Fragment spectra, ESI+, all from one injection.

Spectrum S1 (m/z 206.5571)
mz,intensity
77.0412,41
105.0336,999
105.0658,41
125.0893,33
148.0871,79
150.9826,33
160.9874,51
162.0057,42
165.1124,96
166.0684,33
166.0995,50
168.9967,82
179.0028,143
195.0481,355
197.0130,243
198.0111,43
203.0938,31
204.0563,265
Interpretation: No confident formula. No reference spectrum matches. It comes off at 322 s.

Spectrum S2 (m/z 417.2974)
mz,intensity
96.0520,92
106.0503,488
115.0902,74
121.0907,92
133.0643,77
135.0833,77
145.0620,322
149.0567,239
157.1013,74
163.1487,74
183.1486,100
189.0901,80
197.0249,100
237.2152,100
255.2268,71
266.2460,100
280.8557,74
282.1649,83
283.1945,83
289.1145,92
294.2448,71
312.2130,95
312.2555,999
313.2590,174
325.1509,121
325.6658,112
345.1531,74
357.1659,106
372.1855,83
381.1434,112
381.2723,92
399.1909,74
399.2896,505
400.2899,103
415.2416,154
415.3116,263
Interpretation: Tentative composition C21H41N2O6+. This scan alone may not settle the call. It comes off at 333 s.

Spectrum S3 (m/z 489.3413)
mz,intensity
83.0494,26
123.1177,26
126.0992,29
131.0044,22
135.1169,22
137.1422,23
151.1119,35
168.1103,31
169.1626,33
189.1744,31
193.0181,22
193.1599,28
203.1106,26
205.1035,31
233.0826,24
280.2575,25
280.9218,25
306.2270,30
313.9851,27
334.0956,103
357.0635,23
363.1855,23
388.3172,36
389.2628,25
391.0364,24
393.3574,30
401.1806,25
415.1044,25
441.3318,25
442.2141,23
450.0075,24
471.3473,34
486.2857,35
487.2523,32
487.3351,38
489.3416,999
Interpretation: Low-mass fragments fit 151.1119 C10H15O+, 135.1169 C10H15+, 83.0494 C5H7O+. No confident formula. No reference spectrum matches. It comes off at 338 s.

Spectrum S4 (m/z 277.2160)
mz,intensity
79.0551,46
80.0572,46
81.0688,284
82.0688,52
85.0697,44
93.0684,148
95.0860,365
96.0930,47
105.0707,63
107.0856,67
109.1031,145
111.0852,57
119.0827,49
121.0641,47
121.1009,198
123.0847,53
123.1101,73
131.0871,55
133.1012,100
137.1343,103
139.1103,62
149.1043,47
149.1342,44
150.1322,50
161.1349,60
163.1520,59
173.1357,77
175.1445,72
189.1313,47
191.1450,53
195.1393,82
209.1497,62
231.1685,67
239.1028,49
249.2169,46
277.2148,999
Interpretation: Peaks explained: 121.1009 C9H13+, 95.0860 C7H11+. Composition C18H29O2+; not identified further. It comes off at 354 s.

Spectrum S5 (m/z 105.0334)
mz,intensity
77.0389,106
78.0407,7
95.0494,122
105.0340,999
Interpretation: Neutral losses: CO to 77.0389. Composition C7H5O+; not identified further. This scan alone may not settle the call. It comes off at 361 s.

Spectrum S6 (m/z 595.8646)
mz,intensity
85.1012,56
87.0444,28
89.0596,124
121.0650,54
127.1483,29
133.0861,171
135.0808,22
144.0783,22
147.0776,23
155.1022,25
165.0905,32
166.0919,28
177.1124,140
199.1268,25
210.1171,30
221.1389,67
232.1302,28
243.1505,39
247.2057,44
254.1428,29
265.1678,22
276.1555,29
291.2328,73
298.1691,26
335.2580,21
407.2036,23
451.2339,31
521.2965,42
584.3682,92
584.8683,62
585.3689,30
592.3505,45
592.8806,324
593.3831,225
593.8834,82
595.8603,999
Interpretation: Low-mass fragments fit 133.0861 C6H13O3+, 89.0596 C4H9O2+, 85.1012 C6H13+. Possible markers: 133.0861 (polyethylene glycol unit), 89.0596 (polyethylene glycol unit). No confident formula. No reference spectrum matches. It comes off at 372 s.

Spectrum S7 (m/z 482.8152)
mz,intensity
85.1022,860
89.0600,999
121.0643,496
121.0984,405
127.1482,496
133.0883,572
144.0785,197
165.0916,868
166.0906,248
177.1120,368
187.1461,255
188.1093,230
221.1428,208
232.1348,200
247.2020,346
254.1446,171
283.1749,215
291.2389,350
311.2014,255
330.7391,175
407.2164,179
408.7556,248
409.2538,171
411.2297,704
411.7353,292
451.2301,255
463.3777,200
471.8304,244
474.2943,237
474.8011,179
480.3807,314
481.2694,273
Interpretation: Low-mass fragments fit 127.1482 C9H19+, 121.0643 C8H9O+, 89.0600 C4H9O2+. Possible markers: 89.0600 (polyethylene glycol unit). No confident formula. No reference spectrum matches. It comes off at 375 s.

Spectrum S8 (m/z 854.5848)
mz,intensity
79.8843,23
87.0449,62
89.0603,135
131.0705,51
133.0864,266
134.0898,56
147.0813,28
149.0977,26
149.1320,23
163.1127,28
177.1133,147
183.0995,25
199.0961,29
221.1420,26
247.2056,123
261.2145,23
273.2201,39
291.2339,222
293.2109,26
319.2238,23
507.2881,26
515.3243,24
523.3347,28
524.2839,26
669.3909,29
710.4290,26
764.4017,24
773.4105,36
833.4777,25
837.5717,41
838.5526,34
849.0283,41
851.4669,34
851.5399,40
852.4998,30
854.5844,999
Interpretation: Fragments: 133.0864 C6H13O3+, 89.0603 C4H9O2+. C43H84NO15+; most likely C43H80O15 as [M+NH4]+. No structure assigned. (p = 0.74). It comes off at 376 s.
Ranked candidates for C43H80O15 [M+NH4]+: CCCCCCCCCc1ccc(OCCOCCOCCOCCOCCOCCOCCOCCOCCOCCOCCOCCOCCOCCO)cc1 (0.39); none of these (0.61)

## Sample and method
Source: Homo sapiens
Instrument: maXis
Sample metadata: material: feces
Study: Danone fermentation study
MassIVE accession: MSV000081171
